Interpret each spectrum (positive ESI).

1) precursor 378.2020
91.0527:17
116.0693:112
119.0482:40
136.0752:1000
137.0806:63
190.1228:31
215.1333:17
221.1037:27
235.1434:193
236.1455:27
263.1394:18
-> [M+H]+ of C19H27N3O5; probably Tyr-Val-Pro, CC(C)C(NC(=O)C(N)Cc1ccc(O)cc1)C(=O)N1CCCC1C(=O)O or a near isomer. Likely class: Carboxylic acids and derivatives. Confidence 0.79. Observed at 119 s.
Possible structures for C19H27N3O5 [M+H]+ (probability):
- 79% Tyr-Val-Pro, CC(C)C(NC(=O)C(N)Cc1ccc(O)cc1)C(=O)N1CCCC1C(=O)O
- 21% other
Annotated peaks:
- 116.0693 C5H10NO2+
- 119.0482 C8H7O+
- 136.0752 C8H10NO+
- 235.1434 C13H19N2O2+ (C6H9NO3 lost)

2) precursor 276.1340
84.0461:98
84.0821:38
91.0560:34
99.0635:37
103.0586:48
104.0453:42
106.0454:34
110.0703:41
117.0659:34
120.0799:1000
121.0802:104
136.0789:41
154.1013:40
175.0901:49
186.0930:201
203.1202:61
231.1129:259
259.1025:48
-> Best ion formula, uncertain: C14H18N3O3+. The call may need more than this one scan. Confidence 0.56. Observed at 85 s.
Possible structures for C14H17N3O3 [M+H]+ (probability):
- 31% Alanyl-tryptophan, CC(N)C(=O)NC(Cc1c[nH]c2ccccc12)C(=O)O
- 69% other
Annotated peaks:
- 110.0703 C5H8N3+ (C9H10O3 lost)
- 120.0799 C8H10N+ (C6H8N2O3 lost)
- 231.1129 C13H15N2O2+ (CH3NO lost)

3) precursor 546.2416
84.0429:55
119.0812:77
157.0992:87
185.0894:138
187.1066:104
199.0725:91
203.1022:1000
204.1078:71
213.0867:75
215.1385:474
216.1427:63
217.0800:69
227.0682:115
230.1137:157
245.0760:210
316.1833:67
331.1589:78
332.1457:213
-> Ion C22H36N5O11+, likely [M+H]+ of C22H35N5O11; structure open. Confidence 0.86. Observed at 57 s.
Possible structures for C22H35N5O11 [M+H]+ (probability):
- 13% CC(C)C(NC(=O)C(CCC(=O)O)NC(=O)C(N)CC(=O)O)C(=O)N1CCCC1C(=O)NC(CO)C(=O)O (in silico)
- 4% CC(C)C(NC(=O)C(CC(=O)O)NC(=O)C(N)CCC(=O)O)C(=O)N1CCCC1C(=O)NC(CO)C(=O)O (in silico)
- 83% other
Annotated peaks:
- 119.0812 C4H11N2O2+
- 157.0992 C12H13+
- 187.1066 C8H15N2O3+
- 203.1022 C8H15N2O4+
- 213.0867 C9H13N2O4+
- 215.1385 C10H19N2O3+
- 217.0800 C8H13N2O5+
- 227.0682 C14H11O3+
- 245.0760 C9H13N2O6+

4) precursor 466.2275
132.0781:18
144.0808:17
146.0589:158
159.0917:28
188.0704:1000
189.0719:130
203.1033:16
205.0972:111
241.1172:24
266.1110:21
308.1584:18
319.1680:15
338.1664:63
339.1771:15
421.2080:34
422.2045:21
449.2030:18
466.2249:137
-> Ion C19H33N5NaO7+, likely [M+Na]+ of C19H33N5O7; structure open. A better scan would help confirm this. Confidence 0.73. Observed at 62 s.
Annotated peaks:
- 146.0589 C9H8NO+
- 188.0704 C11H10NO2+
- 466.2249 C19H33N5NaO7+ (precursor)

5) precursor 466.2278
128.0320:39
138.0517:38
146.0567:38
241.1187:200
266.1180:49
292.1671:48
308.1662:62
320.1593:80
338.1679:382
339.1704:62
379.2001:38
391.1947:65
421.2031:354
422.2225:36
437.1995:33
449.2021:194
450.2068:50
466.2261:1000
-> Ion C19H33N5NaO7+, likely [M+Na]+ of C19H33N5O7; structure open. A better scan would help confirm this. Confidence 0.92. Observed at 89 s.
Annotated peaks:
- 128.0320 C3H7NNaO3+
- 138.0517 C5H9NNaO2+
- 146.0567 C7H9NNaO+
- 266.1180 C17H16NO2+
- 320.1593 C16H22N3O4+ (C3H11N2NaO3 lost)
- 421.2031 C18H30N4NaO6+ (CH3NO lost)
- 437.1995 C18H30N4NaO7+ (CH3N lost)
- 449.2021 C19H30N4NaO7+ (NH3 lost)
- 466.2261 C19H33N5NaO7+ (precursor)

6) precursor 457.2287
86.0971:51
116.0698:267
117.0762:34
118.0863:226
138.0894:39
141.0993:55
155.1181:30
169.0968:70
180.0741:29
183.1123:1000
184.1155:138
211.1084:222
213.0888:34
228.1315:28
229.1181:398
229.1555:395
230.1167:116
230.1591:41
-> Best ion formula, uncertain: C20H33N4O8+. Likely class: Carboxylic acids and derivatives. Another ion of the same compound would help confirm this. Confidence 0.88. Observed at 59 s.
Annotated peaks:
- 86.0971 C5H12N+
- 116.0698 C5H10NO2+
- 118.0863 C5H12NO2+
- 169.0968 C8H13N2O2+
- 183.1123 C9H15N2O2+
- 211.1084 C10H15N2O3+
- 229.1181 C10H17N2O4+
- 230.1167 C14H16NO2+

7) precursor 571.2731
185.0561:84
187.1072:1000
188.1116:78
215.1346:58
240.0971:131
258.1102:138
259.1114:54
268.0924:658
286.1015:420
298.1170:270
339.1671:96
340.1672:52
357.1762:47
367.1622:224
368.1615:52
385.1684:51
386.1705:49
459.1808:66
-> Ion C24H39N6O10+, likely [M+H]+ of C24H38N6O10; structure open. Confidence 0.79. Observed at 85 s.
Annotated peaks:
- 187.1072 C8H15N2O3+
- 240.0971 C10H14N3O4+
- 258.1102 C15H16NO3+
- 268.0924 C11H14N3O5+
- 286.1015 C11H16N3O6+
- 298.1170 C16H16N3O3+
- 339.1671 C15H23N4O5+
- 340.1672 C12H26N3O8+
- 368.1615 C13H26N3O9+
- 459.1808 C17H27N6O9+ (C7H12O lost)

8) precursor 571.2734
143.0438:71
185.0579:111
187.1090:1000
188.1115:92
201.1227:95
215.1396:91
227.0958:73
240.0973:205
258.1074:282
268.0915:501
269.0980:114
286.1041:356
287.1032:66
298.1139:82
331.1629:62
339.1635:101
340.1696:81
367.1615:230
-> Ion C24H39N6O10+, likely [M+H]+ of C24H38N6O10; structure open. Confidence 0.77. Observed at 86 s.
Annotated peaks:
- 143.0438 C5H7N2O3+
- 185.0579 C12H9O2+
- 201.1227 C9H17N2O3+
- 215.1396 C10H19N2O3+
- 227.0958 C5H15N4O6+
- 240.0973 C10H14N3O4+
- 258.1074 C10H16N3O5+
- 268.0915 C11H14N3O5+
- 331.1629 C18H23N2O4+
- 340.1696 C12H26N3O8+

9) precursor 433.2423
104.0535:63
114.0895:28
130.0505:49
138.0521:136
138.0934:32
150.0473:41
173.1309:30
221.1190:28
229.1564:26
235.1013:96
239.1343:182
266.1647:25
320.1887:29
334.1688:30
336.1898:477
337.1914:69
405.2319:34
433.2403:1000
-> [M+Na]+ of C20H34N4O5; a weak lead is CC(C)C(N)C(=O)NC(C(=O)N1CCCC1C(=O)N1CCCC1C(=O)O)C(C)C or something close to it. Likely class: Polypeptides. A better scan would help confirm this. Confidence 0.61. Observed at 112 s.
Possible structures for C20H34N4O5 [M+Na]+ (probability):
- 61% CC(C)C(N)C(=O)NC(C(=O)N1CCCC1C(=O)N1CCCC1C(=O)O)C(C)C
- 39% other
Annotated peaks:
- 130.0505 C5H8NO3+
- 138.0521 C5H9NNaO2+
- 173.1309 C13H17+
- 266.1647 C17H20N3+ (C3H14NNaO5 lost)
- 433.2403 C20H34N4NaO5+ (precursor)

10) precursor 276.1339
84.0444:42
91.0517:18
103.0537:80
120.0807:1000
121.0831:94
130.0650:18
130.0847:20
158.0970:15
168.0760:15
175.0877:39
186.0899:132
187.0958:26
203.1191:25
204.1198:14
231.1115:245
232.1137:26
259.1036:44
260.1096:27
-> [M+H]+ of C14H17N3O3; a weak lead is Cyclo(S-Phe-S-Gln), NC(=O)CCC1NC(=O)C(Cc2ccccc2)NC1=O or something close to it. Likely class: Carboxylic acids and derivatives. Confidence 0.66. Observed at 82 s.
Possible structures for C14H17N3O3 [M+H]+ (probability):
- 66% Cyclo(S-Phe-S-Gln), NC(=O)CCC1NC(=O)C(Cc2ccccc2)NC1=O
- 34% other
Annotated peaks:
- 84.0444 C4H6NO+ (C10H12N2O2 lost)
- 103.0537 C8H7+ (C6H11N3O3 lost)
- 120.0807 C8H10N+ (C6H8N2O3 lost)
- 186.0899 C12H12NO+ (C2H6N2O2 lost)
- 231.1115 C13H15N2O2+ (CH3NO lost)

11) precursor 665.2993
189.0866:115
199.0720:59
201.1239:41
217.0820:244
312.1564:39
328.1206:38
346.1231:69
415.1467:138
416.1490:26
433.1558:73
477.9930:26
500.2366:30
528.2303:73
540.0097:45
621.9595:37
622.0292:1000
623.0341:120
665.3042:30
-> Ion C26H45N6O14+, likely [M+H]+ of C26H44N6O14; structure open. Some main peaks are unassigned, so the spectrum may be mixed. Observed at 78 s.

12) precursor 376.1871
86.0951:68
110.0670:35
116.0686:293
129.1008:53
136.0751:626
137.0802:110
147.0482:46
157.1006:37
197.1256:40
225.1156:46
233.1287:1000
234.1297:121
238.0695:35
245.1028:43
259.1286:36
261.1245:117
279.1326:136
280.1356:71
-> [M+H]+ of C19H25N3O5; a weak lead is Pro-Tyr-Pro, O=C(NC(Cc1ccc(O)cc1)C(=O)N1CCCC1C(=O)O)C1CCCN1 or something close to it. Confidence 0.61. Observed at 89 s.
Possible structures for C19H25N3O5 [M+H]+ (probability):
- 61% Pro-Tyr-Pro, O=C(NC(Cc1ccc(O)cc1)C(=O)N1CCCC1C(=O)O)C1CCCN1
- 8% Tyr-Pro-Pro, NC(Cc1ccc(O)cc1)C(=O)N1CCCC1C(=O)N1CCCC1C(=O)O
- 31% other
Annotated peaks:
- 86.0951 C5H12N+
- 116.0686 C5H10NO2+
- 129.1008 C6H13N2O+
- 136.0751 C8H10NO+
- 233.1287 C13H17N2O2+ (C6H9NO3 lost)
- 279.1326 C14H19N2O4+ (C5H7NO lost)

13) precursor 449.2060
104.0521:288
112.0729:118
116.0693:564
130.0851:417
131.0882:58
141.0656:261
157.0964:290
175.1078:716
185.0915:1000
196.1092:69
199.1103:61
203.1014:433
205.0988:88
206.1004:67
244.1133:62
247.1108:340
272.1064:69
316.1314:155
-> [M+H]+ of C18H32N4O7S; a weak lead is CSCCC(NC(=O)C(NC(=O)C(N)C(C)O)C(C)O)C(=O)N1CCCC1C(=O)O or something close to it. Likely class: Carboxylic acids and derivatives. Confidence 0.59. Observed at 117 s.
Possible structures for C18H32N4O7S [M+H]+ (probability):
- 59% CSCCC(NC(=O)C(NC(=O)C(N)C(C)O)C(C)O)C(=O)N1CCCC1C(=O)O
- 41% other
Annotated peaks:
- 104.0521 C4H10NS+
- 116.0693 C5H10NO2+
- 130.0851 C6H12NO2+
- 141.0656 C6H9N2O2+
- 157.0964 C7H13N2O2+
- 175.1078 C7H15N2O3+
- 185.0915 C8H13N2O3+
- 196.1092 C6H18N3O2S+
- 199.1103 C14H15O+
- 203.1014 C8H15N2O4+
- 247.1108 C10H19N2O3S+
- 316.1314 C13H22N3O4S+ (C5H11NO3 lost)

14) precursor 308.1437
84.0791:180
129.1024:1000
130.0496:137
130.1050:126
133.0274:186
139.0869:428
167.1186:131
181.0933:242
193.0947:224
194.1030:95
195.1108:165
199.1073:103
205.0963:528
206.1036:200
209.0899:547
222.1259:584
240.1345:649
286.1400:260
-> Fragments with one fitting formula: 139.0869 C7H11N2O+, 130.0496 C5H8NO3+, 129.1024 C6H13N2O+, 84.0791 C5H10N+. Often a marker: 84.0791 (lysine or pipecolate immonium); isomers are possible. No confident formula. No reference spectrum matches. Observed at 115 s.

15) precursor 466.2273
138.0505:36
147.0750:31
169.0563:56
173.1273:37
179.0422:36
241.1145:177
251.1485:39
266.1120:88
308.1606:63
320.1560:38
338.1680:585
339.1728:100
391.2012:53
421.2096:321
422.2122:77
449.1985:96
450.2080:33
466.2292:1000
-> Ion C19H33N5NaO7+, likely [M+Na]+ of C19H33N5O7; structure open. A better scan would help confirm this. Confidence 0.92. Observed at 91 s.
Annotated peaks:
- 147.0750 C5H11N2O3+
- 173.1273 C8H17N2O2+
- 179.0422 C6H8N2NaO3+
- 449.1985 C19H30N4NaO7+ (NH3 lost)
- 466.2292 C19H33N5NaO7+ (precursor)

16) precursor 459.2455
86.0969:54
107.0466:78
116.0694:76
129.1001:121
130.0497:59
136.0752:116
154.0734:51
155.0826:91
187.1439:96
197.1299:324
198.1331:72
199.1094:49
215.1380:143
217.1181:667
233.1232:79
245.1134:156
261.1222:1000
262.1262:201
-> Ion C20H35N4O8+, likely [M+H]+ of C20H34N4O8; structure open. Likely class: Polypeptides. A better scan would help confirm this. Confidence 0.91. Observed at 105 s.
Possible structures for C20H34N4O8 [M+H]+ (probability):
- 8% CCC(C)C(NC(=O)C(N)CCC(=O)O)C(=O)N1CCCC1C(=O)NC(C(=O)O)C(C)O (in silico)
- 5% CC(C)CC(NC(=O)C(N)CCC(=O)O)C(=O)N1CCCC1C(=O)NC(C(=O)O)C(C)O (in silico)
- 87% other
Annotated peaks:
- 86.0969 C5H12N+
- 116.0694 C5H10NO2+
- 130.0497 C5H8NO3+
- 136.0752 C8H10NO+
- 187.1439 C9H19N2O2+
- 197.1299 C15H17+
- 215.1380 C10H19N2O3+
- 217.1181 C9H17N2O4+
- 233.1232 C8H17N4O4+
- 245.1134 C10H17N2O5+

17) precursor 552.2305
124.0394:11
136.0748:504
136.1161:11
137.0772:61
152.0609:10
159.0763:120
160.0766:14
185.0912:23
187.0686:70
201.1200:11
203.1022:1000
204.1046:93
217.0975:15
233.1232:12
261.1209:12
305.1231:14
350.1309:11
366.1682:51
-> [M+H]+ of C24H33N5O10; a weak lead is CC(NC(=O)C(N)CC(=O)O)C(=O)NC(Cc1ccc(O)cc1)C(=O)N1CCCC1C(=O)NC(CO)C(=O)O or something close to it. Likely class: Polypeptides. Confidence 0.51. Observed at 70 s.
Possible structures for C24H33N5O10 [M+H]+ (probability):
- 24% CC(NC(=O)C(N)CC(=O)O)C(=O)NC(Cc1ccc(O)cc1)C(=O)N1CCCC1C(=O)NC(CO)C(=O)O
- 3% NCC(=O)NC(CCC(=O)O)C(=O)NC(Cc1ccc(O)cc1)C(=O)N1CCCC1C(=O)NC(CO)C(=O)O (in silico)
- 73% other
Annotated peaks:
- 136.0748 C8H10NO+
- 159.0763 C6H11N2O3+
- 203.1022 C8H15N2O4+
- 366.1682 C22H24NO4+ (C2H10N4O6 lost)

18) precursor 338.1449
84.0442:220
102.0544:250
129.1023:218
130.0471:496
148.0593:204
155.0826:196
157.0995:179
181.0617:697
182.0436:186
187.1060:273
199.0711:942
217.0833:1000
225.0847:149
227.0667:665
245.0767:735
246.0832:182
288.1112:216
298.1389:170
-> Fragments with one fitting formula: 102.0544 C4H8NO2+, 84.0442 C4H6NO+. Often a marker: 84.0442 (glutamate or glutamine fragment); isomers are possible. No confident formula. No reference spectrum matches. Observed at 92 s.

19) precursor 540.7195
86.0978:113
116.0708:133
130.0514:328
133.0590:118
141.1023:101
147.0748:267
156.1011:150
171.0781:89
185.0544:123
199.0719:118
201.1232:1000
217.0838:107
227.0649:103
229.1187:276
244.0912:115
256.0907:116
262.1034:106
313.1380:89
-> Fragments with one fitting formula: 147.0748 C5H11N2O3+, 116.0708 C5H10NO2+. No confident formula. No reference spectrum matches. Observed at 96 s.

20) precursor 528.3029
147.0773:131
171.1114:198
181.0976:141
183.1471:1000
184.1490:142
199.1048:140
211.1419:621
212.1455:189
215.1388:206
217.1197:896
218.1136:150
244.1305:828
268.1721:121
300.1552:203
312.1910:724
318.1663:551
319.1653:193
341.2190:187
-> Ion C24H42N5O8+, likely [M+H]+ of C24H41N5O8; structure open. Likely class: Polypeptides. Confidence 0.89. Observed at 114 s.
Annotated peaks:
- 171.1114 C8H15N2O2+
- 181.0976 C9H13N2O2+
- 215.1388 C10H19N2O3+
- 300.1552 C13H22N3O5+
- 312.1910 C15H26N3O4+

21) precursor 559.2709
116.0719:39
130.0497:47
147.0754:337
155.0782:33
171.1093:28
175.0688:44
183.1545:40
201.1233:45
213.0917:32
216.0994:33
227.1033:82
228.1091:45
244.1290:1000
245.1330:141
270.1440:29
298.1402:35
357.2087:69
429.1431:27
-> Ion C23H39N6O10+, likely [M+H]+ of C23H38N6O10; structure open. Likely class: Polypeptides. A better scan would help confirm this. Confidence 0.91. Observed at 100 s.
Annotated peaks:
- 130.0497 C5H8NO3+
- 147.0754 C5H11N2O3+
- 201.1233 C9H17N2O3+
- 228.1091 C8H14N5O3+
- 244.1290 C10H18N3O4+

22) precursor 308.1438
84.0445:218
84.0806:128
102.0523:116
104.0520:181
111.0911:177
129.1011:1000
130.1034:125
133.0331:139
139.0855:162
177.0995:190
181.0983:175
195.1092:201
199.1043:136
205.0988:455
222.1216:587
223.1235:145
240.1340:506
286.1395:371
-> Fragments with one fitting formula: 111.0911 C6H11N2+, 84.0806 C5H10N+, 84.0445 C4H6NO+. Often a marker: 84.0445 (glutamate or glutamine fragment); isomers are possible. No confident formula. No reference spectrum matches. Observed at 117 s.

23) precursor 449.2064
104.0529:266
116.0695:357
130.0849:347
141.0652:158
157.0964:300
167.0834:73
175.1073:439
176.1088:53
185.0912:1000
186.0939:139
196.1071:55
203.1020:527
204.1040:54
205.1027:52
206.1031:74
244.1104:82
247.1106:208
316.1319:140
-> [M+H]+ of C18H32N4O7S; a weak lead is CSCCC(NC(=O)C(NC(=O)C(N)C(C)O)C(C)O)C(=O)N1CCCC1C(=O)O or something close to it. Likely class: Carboxylic acids and derivatives. Confidence 0.59. Observed at 115 s.
Possible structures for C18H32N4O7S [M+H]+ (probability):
- 59% CSCCC(NC(=O)C(NC(=O)C(N)C(C)O)C(C)O)C(=O)N1CCCC1C(=O)O
- 41% other
Annotated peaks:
- 104.0529 C4H10NS+
- 116.0695 C5H10NO2+
- 130.0849 C6H12NO2+
- 141.0652 C6H9N2O2+
- 157.0964 C7H13N2O2+
- 175.1073 C7H15N2O3+
- 185.0912 C8H13N2O3+
- 196.1071 C9H14N3O2+
- 203.1020 C8H15N2O4+
- 205.1027 C13H17S+
- 247.1106 C10H19N2O3S+
- 316.1319 C13H22N3O4S+ (C5H11NO3 lost)

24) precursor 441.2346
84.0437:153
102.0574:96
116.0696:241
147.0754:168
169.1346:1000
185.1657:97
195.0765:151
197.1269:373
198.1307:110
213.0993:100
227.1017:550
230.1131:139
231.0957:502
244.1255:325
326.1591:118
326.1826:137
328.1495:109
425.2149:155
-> Ion C20H33N4O7+, likely [M+H]+ of C20H32N4O7; structure open. A better scan would help confirm this. Confidence 0.92. Observed at 81 s.
Possible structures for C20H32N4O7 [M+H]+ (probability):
- 13% CC(C)C(NC(=O)C1CCCN1)C(=O)NC(CCC(=O)O)C(=O)N1CCCC1C(=O)O (in silico)
- 87% other
Annotated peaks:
- 84.0437 C4H6NO+
- 116.0696 C5H10NO2+
- 147.0754 C5H11N2O3+
- 195.0765 C9H11N2O3+
- 197.1269 C10H17N2O2+
- 227.1017 C10H15N2O4+
- 230.1131 C9H16N3O4+
- 231.0957 C9H15N2O5+
- 326.1591 C16H24NO6+ (C4H9N3O lost)
- 326.1826 C19H24N3O2+ (CH9NO5 lost)
- 328.1495 C14H22N3O6+ (C6H11NO lost)

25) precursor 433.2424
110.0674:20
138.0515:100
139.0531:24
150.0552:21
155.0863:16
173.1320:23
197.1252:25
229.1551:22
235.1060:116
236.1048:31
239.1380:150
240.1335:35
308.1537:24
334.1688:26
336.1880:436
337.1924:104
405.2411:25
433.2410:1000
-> [M+Na]+ of C20H34N4O5; a weak lead is CC(C)C(N)C(=O)NC(C(=O)N1CCCC1C(=O)N1CCCC1C(=O)O)C(C)C or something close to it. Likely class: Polypeptides. Confidence 0.61. Observed at 114 s.
Possible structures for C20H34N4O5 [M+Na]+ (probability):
- 61% CC(C)C(N)C(=O)NC(C(=O)N1CCCC1C(=O)N1CCCC1C(=O)O)C(C)C
- 39% other
Annotated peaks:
- 110.0674 C3H9N3Na+
- 150.0552 C8H8NO2+
- 173.1320 C13H17+
- 197.1252 C8H18N2NaO2+
- 433.2410 C20H34N4NaO5+ (precursor)

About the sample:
Species: Staphylococcus aureus
Instrument: impact
Time: 1.5 h
Medium: RPMI + 10% LB
Strain: TCH1516
Method: positive polarity, MS2
Title: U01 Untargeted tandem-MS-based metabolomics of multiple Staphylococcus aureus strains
